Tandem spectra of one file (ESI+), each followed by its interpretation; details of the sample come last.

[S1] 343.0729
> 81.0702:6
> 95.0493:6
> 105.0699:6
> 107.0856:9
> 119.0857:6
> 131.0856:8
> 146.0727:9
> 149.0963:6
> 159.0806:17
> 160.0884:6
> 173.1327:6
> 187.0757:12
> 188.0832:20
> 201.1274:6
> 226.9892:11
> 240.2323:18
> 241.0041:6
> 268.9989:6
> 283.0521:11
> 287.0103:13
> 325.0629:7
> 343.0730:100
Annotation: Mass differences fit H2O to 325.0629, C4H8 to 287.0103, C2H4O2 to 283.0521. Low-mass fragments fit 131.0856 C10H11+, 119.0857 C9H11+, 107.0856 C8H11+, 105.0699 C8H9+, 95.0493 C6H7O+, 81.0702 C6H9+. No confident formula. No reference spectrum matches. Elutes at 8.9 min.

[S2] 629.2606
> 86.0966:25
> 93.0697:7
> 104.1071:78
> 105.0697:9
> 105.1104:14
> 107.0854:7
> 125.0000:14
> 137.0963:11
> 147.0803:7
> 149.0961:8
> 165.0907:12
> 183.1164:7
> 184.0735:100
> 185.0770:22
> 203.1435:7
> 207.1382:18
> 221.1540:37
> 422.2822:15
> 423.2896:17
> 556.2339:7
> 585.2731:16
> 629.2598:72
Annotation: Low-mass fragments fit 149.0961 C10H13O+, 147.0803 C10H11O+, 137.0963 C9H13O+, 107.0854 C8H11+, 105.0697 C8H9+, 104.1071 C5H14NO+, 93.0697 C7H9+, 86.0966 C5H12N+. Commonly read as 104.1071 (choline), though other structures fit. No confident formula. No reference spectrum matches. Elutes at 9.4 min.

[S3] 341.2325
> 79.0545:44 (C6H7+)
> 81.0701:61 (C6H9+)
> 91.0544:92 (C7H7+)
> 93.0700:55 (C7H9+)
> 95.0493:41 (C6H7O+)
> 95.0856:40 (C7H11+)
> 105.0700:49 (C8H9+)
> 107.0492:34 (C7H7O+)
> 107.0857:36 (C8H11+)
> 109.0650:60 (C7H9O+)
> 117.0700:38 (C9H9+)
> 119.0857:80 (C9H11+)
> 129.0700:49 (C10H9+)
> 131.0856:47 (C10H11+)
> 133.1013:45 (C10H13+)
> 143.0858:44 (C11H11+)
> 147.0806:67 (C10H11O+)
> 157.1015:53 (C12H13+)
> 159.0806:33 (C11H11O+)
> 161.0961:39 (C11H13O+)
> 169.1010:43 (C13H13+)
> 213.1429:100
Annotation: Tentative composition C19H33O5+. Confidence 0.55. Elutes at 9.5 min.

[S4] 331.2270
> 81.0701:38 (C6H9+)
> 91.0543:41 (C7H7+)
> 93.0700:54 (C7H9+)
> 95.0857:42 (C7H11+)
> 105.0701:47 (C8H9+)
> 107.0856:59 (C8H11+)
> 109.1013:58 (C8H13+)
> 111.1171:39 (C8H15+)
> 119.0857:52 (C9H11+)
> 123.0441:77 (C7H7O2+)
> 133.1015:39 (C10H13+)
> 143.0854:36 (C11H11+)
> 145.1013:44 (C11H13+)
> 151.0755:56 (C9H11O2+)
> 159.0806:57 (C11H11O+)
> 169.1012:37 (C13H13+)
> 171.1171:45 (C13H15+)
> 185.0963:45 (C13H13O+)
> 187.1122:36 (C13H15O+)
> 229.1224:52 (C15H17O2+)
> 299.2006:38 (C20H27O2+ (loss of CH4O))
> 313.1801:100
Annotation: Ion formula C21H31O3+; adduct and structure open. Confidence 1.00. Elutes at 8.8 min.

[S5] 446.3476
> 79.0544:5 (C6H7+)
> 81.0701:9 (C6H9+)
> 85.0286:9 (C4H5O2+)
> 91.0543:7 (C7H7+)
> 93.0701:9 (C7H9+)
> 95.0857:9 (C7H11+)
> 105.0700:7 (C8H9+)
> 107.0858:9 (C8H11+)
> 109.0650:7 (C7H9O+)
> 109.1011:6 (C8H13+)
> 111.0442:7 (C6H7O2+)
> 119.0857:6 (C9H11+)
> 121.1012:7 (C9H13+)
> 123.0806:5 (C8H11O+)
> 131.0854:6 (C10H11+)
> 133.1014:16 (C10H13+)
> 135.0805:6 (C9H11O+)
> 145.1010:6 (C11H13+)
> 157.1014:6 (C12H13+)
> 236.1495:8 (C10H22NO5+)
> 423.0563:16
> 446.3482:100 (C24H48NO6+ precursor)
Annotation: Tentative composition C24H48NO6+. A better scan would help confirm this. Confidence 0.76. Elutes at 9.6 min.

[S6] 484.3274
> 79.0545:2
> 83.0493:2
> 86.0966:5 (C5H12N+)
> 93.0701:4
> 95.0492:2
> 95.0857:3
> 99.0443:3
> 101.0598:4 (C5H9O2+)
> 104.1071:100 (C5H14NO+)
> 107.0856:3
> 109.0651:2
> 119.0855:2
> 132.1020:21 (C6H14NO2+)
> 133.1014:3
> 135.0806:3
> 145.1012:2
> 178.1077:8 (C7H16NO4+)
> 413.1740:3
> 484.3271:84 (C26H46NO7+ precursor)
Annotation: [M+H]+ of C26H45NO7; a weak lead is CCC=CCC=CCC=CCCCCCC(=O)OCC(O)COC(OCC[N+](C)(C)C)C(=O)[O-] or something close to it. Confidence 0.50. Elutes at 8.9 min.
Candidates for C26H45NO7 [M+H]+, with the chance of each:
50% CCC=CCC=CCC=CCCCCCC(=O)OCC(O)COC(OCC[N+](C)(C)C)C(=O)[O-]
50% other

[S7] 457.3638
> 84.0447:2
> 93.0701:2
> 95.0856:2
> 102.0551:4
> 116.0708:77 (C5H10NO2+)
> 133.1013:2
> 214.1804:100 (C12H24NO2+)
> 256.1919:4
> 397.3429:5 (C23H45N2O3+ (loss of C2H4O2))
> 457.3637:52 (C25H49N2O5+ precursor)
Annotation: C25H49N2O5+; most likely C25H48N2O5 as [M+H]+. No structure assigned. Confidence 0.72. Elutes at 8.8 min.

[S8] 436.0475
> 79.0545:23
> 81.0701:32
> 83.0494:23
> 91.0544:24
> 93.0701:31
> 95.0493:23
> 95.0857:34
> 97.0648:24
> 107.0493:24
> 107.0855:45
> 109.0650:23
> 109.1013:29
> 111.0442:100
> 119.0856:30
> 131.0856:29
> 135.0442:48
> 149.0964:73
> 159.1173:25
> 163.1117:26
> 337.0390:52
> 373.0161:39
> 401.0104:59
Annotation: Mass differences fit H2O + NH3 to 401.0104. Low-mass fragments fit 163.1117 C11H15O+, 159.1173 C12H15+, 149.0964 C10H13O+, 131.0856 C10H11+, 119.0856 C9H11+, 111.0442 C6H7O2+, 109.1013 C8H13+, 109.0650 C7H9O+, 107.0855 C8H11+, 107.0493 C7H7O+, 97.0648 C6H9O+, 95.0857 C7H11+, 95.0493 C6H7O+, 93.0701 C7H9+, 91.0544 C7H7+, 83.0494 C5H7O+, 81.0701 C6H9+, 79.0545 C6H7+. Commonly read as 91.0544 (benzyl or tropylium), though other structures fit. Formula candidates: C14H18N3O9S2+ (score 0.22, explains 100%). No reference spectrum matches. Elutes at 9.7 min.

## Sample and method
Source given for the study: Ocean Environmental Samples
Instrument: Q Exactive
Study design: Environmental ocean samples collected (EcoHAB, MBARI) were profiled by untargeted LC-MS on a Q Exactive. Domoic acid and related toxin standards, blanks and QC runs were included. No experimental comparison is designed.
This injection: method: Q Exactive
Dataset: 220420 EcoHABMBARI0421 EnvMetabOrbi
Tags: Ocean
